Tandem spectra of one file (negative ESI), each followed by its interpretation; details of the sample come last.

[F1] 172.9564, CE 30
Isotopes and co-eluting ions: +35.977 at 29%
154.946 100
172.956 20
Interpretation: Best ion formula, uncertain: C7H3Cl2O-. May be an in-source fragment. Confidence 0.83. It comes off at 197 s.

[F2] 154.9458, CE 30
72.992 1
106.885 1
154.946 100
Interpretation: Likely inorganic or metal-containing ion. This scan alone may not settle the call. Confidence 0.78. It comes off at 197 s.

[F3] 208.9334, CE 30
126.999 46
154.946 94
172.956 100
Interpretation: Ion C7H4Cl3O-, likely [M-H]- of C7H5Cl3O; structure open. This scan alone may not settle the call. Confidence 0.75. It comes off at 201 s.
Peaks:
- 172.956 C7H3Cl2O- loss of HCl

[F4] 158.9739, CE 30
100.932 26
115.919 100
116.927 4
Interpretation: Likely inorganic or metal-containing ion. Confidence 0.80. It comes off at 200 s.

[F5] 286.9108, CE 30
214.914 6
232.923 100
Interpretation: Likely inorganic or metal-containing ion. Confidence 0.65. It comes off at 200 s.

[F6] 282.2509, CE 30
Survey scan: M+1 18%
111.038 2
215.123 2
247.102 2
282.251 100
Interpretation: Best ion formula, uncertain: C18H33O2-. What was isolated is the M+1 isotope of that ion. It comes off at 201 s.

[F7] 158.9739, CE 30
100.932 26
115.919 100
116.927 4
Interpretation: Likely inorganic or metal-containing ion. Confidence 0.80. It comes off at 198 s.

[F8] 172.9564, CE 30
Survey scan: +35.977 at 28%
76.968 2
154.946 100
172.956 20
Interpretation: Best ion formula, uncertain: C7H3Cl2O-. May be an in-source fragment. Confidence 0.83. It comes off at 201 s.

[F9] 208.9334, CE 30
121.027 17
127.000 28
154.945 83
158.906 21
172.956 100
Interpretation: Ion C7H4Cl3O-, likely [M-H]- of C7H5Cl3O; structure open. This scan alone may not settle the call. Confidence 0.76. It comes off at 188 s.
Peaks:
- 172.956 C7H3Cl2O- loss of HCl

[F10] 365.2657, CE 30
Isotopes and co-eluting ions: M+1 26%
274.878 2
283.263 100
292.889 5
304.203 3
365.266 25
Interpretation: Ranked ion formulas (unconfirmed): C20H36F3O2- 0.15. It comes off at 195 s.

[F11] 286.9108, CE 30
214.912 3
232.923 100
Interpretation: Likely inorganic or metal-containing ion. Confidence 0.65. It comes off at 197 s.

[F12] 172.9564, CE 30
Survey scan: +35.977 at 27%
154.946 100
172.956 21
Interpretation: Best ion formula, uncertain: C7H3Cl2O-. May be an in-source fragment. Confidence 0.83. It comes off at 199 s.

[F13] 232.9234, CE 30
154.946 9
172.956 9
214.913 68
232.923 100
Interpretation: Likely inorganic or metal-containing ion. Confidence 0.80. It comes off at 187 s.

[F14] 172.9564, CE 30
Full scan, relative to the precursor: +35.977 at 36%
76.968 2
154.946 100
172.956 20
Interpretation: Best ion formula, uncertain: C7H3Cl2O-. May be an in-source fragment. Confidence 0.83. It comes off at 187 s.

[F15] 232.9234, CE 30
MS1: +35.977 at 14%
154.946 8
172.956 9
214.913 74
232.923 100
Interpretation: Likely inorganic or metal-containing ion. Confidence 0.80. It comes off at 198 s.

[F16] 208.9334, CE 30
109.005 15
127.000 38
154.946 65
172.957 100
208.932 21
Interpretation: Best ion formula, uncertain: C7H4Cl3O-. This scan alone may not settle the call. It comes off at 196 s.

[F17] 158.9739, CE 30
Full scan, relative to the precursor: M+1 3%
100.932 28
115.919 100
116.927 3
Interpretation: Likely inorganic or metal-containing ion. Confidence 0.80. It comes off at 188 s.

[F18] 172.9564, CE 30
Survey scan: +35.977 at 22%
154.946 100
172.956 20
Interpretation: Best ion formula, uncertain: C7H3Cl2O-. May be an in-source fragment. Confidence 0.83. It comes off at 190 s.

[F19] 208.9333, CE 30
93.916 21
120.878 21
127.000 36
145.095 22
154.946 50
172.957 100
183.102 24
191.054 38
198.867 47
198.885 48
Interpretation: Likely inorganic or metal-containing ion. Confidence 0.65. It comes off at 198 s.

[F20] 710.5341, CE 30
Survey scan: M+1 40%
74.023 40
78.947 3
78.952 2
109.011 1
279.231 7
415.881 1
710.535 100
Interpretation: Best ion formula, uncertain: C44H72NO6-. This scan alone may not settle the call. It comes off at 199 s.

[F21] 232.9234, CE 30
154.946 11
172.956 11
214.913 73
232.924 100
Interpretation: Likely inorganic or metal-containing ion. Confidence 0.80. It comes off at 190 s.

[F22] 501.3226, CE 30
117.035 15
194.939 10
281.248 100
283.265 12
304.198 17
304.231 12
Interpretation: Best ion formula, uncertain: C30H45O6-. This scan alone may not settle the call. Confidence 0.81. It comes off at 193 s.
Peaks:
- 117.035 C8H5O-
- 281.248 C18H33O2-

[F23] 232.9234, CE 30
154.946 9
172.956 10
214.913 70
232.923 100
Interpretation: Likely inorganic or metal-containing ion. Confidence 0.80. It comes off at 195 s.

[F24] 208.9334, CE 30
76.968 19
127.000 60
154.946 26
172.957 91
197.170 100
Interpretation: Best ion formula, uncertain: C7H4Cl3O-. This scan alone may not settle the call. Much of the strong signal is not assigned to this ion. It comes off at 186 s.

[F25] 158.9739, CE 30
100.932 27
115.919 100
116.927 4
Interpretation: Likely inorganic or metal-containing ion. Confidence 0.80. It comes off at 191 s.

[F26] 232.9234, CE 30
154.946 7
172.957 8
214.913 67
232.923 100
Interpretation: Likely inorganic or metal-containing ion. Confidence 0.80. It comes off at 200 s.

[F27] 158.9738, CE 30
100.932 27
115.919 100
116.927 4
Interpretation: Likely inorganic or metal-containing ion. Confidence 0.80. It comes off at 186 s.

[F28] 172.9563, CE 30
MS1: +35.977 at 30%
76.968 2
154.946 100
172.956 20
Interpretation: Best ion formula, uncertain: C7H3Cl2O-. May be an in-source fragment. Confidence 0.83. It comes off at 194 s.

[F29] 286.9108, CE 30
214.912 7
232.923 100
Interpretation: Likely metal adduct ion. Confidence 0.62. It comes off at 189 s.

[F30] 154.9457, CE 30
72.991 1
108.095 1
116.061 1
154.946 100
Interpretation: Likely inorganic or metal-containing ion. This scan alone may not settle the call. Confidence 0.78. It comes off at 194 s.

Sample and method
Instrument: Thermo Q Exactive Plus Orbitrap
Preparation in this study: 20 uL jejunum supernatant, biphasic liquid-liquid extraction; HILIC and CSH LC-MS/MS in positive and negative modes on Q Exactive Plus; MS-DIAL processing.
Method: CSH, negative mode
Run type: pooled QC
This injection: material: Jejunum
Data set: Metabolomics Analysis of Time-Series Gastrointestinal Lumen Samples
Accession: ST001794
